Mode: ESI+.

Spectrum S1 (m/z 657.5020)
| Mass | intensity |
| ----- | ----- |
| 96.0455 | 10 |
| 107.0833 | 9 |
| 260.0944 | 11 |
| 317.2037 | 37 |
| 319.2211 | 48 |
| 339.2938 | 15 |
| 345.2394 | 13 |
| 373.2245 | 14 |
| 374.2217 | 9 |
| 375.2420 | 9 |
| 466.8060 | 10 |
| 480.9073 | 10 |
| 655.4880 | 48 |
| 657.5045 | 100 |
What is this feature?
Best ion formula, uncertain: C39H70NaO6+. This spectrum alone may not be enough to confirm it. It comes off at 834 s.

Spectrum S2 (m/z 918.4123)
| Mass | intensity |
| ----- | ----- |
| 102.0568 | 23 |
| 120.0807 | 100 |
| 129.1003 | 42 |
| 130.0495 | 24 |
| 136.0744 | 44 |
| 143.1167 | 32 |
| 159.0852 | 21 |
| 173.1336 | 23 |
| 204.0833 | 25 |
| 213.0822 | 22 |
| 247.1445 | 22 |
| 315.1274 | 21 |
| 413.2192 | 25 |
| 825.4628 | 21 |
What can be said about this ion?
By mass alone: 130.0495 C5H8NO3+, 120.0807 C8H10N+. Often a marker: 120.0807 (phenylalanine immonium); isomers are possible. It comes off at 463 s.

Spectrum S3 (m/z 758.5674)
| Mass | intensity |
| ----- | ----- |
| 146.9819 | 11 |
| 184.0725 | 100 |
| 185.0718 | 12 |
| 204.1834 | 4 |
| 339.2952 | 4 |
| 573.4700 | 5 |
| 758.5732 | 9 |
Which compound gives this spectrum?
Likely formula C42H80NO8P ([M+H]+, ion C42H81NO8P+). Likely class: Glycerophospholipids. (p = 0.96). It comes off at 831 s.
Annotated peaks: 184.0725: C5H15NO4P+; 758.5732: C42H81NO8P+ precursor

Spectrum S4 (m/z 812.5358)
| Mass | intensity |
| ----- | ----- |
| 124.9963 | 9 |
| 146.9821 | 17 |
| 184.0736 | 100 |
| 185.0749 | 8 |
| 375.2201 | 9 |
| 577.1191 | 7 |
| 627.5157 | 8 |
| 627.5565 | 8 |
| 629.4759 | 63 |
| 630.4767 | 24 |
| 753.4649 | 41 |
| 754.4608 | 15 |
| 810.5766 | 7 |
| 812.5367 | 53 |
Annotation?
Best ion formula, uncertain: C42H80NNaO10P+. (p = 0.70). It comes off at 672 s.
Annotated peaks: 146.9821: C2H5NaO4P+; 753.4649: C39H71NaO10P+; 754.4608: C38H70NNaO10P+; 812.5367: C42H80NNaO10P+ precursor

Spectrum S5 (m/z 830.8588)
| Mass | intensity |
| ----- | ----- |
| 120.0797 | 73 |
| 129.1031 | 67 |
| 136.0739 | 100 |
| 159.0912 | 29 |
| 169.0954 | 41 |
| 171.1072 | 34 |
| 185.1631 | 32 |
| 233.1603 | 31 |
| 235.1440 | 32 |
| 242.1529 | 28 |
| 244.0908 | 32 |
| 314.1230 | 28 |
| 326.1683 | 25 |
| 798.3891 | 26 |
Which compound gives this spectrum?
No annotation. It comes off at 454 s.

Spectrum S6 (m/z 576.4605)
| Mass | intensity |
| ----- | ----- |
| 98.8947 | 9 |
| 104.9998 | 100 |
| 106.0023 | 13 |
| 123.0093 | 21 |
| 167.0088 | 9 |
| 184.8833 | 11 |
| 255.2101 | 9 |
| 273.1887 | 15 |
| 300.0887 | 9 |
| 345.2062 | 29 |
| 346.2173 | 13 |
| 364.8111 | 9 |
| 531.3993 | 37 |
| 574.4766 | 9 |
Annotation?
Best ion formula, uncertain: C32H66NO5S+. This spectrum alone may not be enough to confirm it. (p = 0.53). It comes off at 801 s.
Annotated peaks: 104.9998: C3H5O2S+; 123.0093: C3H7O3S+; 255.2101: C19H27+; 273.1887: C15H29O2S+

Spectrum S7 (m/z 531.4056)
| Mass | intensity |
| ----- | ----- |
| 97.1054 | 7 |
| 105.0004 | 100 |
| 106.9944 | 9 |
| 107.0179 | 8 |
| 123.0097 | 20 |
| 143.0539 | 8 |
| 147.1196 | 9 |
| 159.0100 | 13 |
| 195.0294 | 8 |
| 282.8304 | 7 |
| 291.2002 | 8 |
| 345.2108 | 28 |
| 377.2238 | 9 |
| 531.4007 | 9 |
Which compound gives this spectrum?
[M+H]+ of C30H58O5S; a weak lead is CCCCCCCCCCCCOC(=O)CCSCCC(=O)OCCCCCCC(O)CCCCC or something close to it. Likely class: Carboxylic acids and derivatives. (p = 0.66). It comes off at 799 s.
Candidates for C30H58O5S [M+H]+, with the chance of each: Didodecyl 3,3'-sulphinylbispropionate, CCCCCCCCCCCCOC(=O)CC[S+]([O-])CCC(=O)OCCCCCCCCCCCC, p=0.30; CCCCCCCCCCCCOC(=O)CCSCCC(=O)OCCCCCCC(O)CCCCC, p=0.13; not listed, p=0.57
Annotated peaks: 105.0004: C3H5O2S+; 123.0097: C3H7O3S+; 147.1196: C8H19S+; 159.0100: C6H7O3S+; 531.4007: C30H59O5S+ precursor

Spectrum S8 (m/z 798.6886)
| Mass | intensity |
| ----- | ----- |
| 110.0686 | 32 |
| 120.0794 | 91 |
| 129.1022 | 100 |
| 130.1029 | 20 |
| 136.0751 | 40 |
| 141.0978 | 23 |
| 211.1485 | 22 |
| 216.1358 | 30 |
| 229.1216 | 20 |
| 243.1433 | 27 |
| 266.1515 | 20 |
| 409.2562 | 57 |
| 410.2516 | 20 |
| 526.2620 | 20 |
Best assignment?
By mass alone: 129.1022 C6H13N2O+. It comes off at 443 s.

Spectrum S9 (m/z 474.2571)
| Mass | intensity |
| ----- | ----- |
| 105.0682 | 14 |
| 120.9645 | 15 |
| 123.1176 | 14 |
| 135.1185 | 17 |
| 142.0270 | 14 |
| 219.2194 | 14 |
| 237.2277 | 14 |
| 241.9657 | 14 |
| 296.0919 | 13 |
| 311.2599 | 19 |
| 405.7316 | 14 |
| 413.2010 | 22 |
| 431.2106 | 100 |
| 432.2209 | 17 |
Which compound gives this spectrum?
The ion is C21H42NNaO7P+. This ion alone may not settle the call. Much of the strong signal is not assigned to this ion. It comes off at 489 s.

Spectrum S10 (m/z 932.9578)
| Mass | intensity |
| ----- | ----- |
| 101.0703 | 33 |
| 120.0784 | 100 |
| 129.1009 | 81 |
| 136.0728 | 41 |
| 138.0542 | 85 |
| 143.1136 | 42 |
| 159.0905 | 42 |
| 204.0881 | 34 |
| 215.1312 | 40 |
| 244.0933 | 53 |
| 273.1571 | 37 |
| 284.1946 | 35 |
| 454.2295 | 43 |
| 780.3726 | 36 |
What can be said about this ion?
By mass alone: 159.0905 C10H11N2+, 101.0703 C4H9N2O+. Often a marker: 159.0905 (tryptophan immonium); isomers are possible. It comes off at 451 s.

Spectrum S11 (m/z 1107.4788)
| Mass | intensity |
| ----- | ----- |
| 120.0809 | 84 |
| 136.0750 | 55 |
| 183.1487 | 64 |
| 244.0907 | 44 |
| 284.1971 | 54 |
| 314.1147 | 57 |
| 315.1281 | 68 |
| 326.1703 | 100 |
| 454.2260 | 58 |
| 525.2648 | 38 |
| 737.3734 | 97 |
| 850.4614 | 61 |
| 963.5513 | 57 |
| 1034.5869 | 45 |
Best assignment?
By mass alone: 120.0809 C8H10N+. Often a marker: 120.0809 (phenylalanine immonium); isomers are possible. It comes off at 449 s.

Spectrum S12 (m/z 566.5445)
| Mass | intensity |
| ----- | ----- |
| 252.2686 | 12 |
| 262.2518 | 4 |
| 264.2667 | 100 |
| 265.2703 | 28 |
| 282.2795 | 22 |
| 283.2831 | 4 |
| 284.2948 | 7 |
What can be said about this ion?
Tentatively the lipid Cer 36:1;O2 (C36H71NO3, [M+H]+). (p = 0.64). It comes off at 846 s.
Annotated peaks: 252.2686: C17H34N+; 262.2518: C18H32N+; 264.2667: C18H34N+; 282.2795: C18H36NO+; 284.2948: C18H38NO+

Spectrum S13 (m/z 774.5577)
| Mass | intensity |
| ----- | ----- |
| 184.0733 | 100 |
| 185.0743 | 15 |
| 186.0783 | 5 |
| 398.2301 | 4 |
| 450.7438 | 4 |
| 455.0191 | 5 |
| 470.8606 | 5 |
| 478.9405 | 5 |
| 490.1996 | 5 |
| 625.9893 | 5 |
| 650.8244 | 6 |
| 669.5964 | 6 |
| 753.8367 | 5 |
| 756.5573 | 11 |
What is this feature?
Likely formula C42H80NO9P ([M+H]+, ion C42H81NO9P+). A better scan would help confirm this. (p = 0.79). It comes off at 718 s.
Annotated peaks: 184.0733: C5H15NO4P+; 669.5964: C41H81O6+

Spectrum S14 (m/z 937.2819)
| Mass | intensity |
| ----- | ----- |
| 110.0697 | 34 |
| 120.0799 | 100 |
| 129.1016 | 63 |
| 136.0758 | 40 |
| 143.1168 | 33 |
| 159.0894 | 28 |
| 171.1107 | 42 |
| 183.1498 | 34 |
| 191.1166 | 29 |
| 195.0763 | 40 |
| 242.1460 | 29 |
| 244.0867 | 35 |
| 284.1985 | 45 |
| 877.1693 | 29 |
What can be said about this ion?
By mass alone: 136.0758 C8H10NO+, 120.0799 C8H10N+. Often a marker: 136.0758 (tyrosine immonium), 120.0799 (phenylalanine immonium); isomers are possible. It comes off at 438 s.

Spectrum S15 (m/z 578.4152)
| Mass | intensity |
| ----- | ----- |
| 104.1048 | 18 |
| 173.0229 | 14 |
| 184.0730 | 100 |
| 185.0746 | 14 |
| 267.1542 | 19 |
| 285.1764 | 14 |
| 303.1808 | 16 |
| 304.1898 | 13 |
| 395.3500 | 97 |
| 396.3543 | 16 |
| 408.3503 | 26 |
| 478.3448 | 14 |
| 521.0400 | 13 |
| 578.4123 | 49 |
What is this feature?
Tentatively the lipid LPC 22:1 (C30H60NO7P, [M+H]+). It comes off at 619 s.

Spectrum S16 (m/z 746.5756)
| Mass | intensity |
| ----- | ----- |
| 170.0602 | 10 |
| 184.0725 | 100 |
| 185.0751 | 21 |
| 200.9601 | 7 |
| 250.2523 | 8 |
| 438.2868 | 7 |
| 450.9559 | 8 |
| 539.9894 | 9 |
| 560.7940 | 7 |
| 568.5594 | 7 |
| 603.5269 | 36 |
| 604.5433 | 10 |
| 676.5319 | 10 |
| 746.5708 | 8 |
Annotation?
Not annotated. It comes off at 817 s.

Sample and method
Organism or sample type: Mus musculus
Mass spectrometer: maXis
Preparation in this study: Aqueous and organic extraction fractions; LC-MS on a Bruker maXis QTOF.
Run details: extract: aqueous
Dataset: Mouse dataset
Keywords: Mouse
Repository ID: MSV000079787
